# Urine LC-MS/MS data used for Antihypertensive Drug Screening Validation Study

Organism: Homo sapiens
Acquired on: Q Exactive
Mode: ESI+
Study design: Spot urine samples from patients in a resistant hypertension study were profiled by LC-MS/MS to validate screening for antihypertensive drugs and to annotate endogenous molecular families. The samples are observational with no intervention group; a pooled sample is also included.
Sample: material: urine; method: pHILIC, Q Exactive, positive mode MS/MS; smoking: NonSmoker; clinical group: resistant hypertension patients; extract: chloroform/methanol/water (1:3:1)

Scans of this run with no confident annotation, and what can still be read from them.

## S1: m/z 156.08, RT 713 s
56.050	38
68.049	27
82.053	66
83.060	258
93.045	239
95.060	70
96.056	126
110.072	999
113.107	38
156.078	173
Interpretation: No formula scored well. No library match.

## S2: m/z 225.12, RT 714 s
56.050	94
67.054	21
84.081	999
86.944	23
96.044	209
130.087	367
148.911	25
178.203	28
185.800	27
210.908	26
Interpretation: By mass alone: 84.081 C5H10N+, 56.050 C3H6N+. No formula scored well. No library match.

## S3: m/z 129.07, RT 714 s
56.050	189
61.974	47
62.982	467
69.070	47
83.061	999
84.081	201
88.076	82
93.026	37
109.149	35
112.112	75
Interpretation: No formula scored well. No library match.

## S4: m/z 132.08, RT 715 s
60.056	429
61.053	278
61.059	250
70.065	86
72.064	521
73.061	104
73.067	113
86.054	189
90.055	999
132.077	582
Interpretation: By mass alone: 70.065 C4H8N+. No formula scored well. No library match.

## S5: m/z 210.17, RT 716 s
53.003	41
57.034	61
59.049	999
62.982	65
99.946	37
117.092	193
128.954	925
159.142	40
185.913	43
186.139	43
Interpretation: No formula scored well. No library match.

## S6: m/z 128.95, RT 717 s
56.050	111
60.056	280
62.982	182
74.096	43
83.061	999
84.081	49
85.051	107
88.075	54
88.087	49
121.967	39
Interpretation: No formula scored well. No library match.

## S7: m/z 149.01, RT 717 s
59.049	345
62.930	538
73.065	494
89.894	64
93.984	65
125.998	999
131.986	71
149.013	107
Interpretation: No formula scored well. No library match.

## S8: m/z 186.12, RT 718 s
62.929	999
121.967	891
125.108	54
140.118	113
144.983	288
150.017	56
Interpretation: By mass alone: 125.108 C7H13N2+. No formula scored well. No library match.
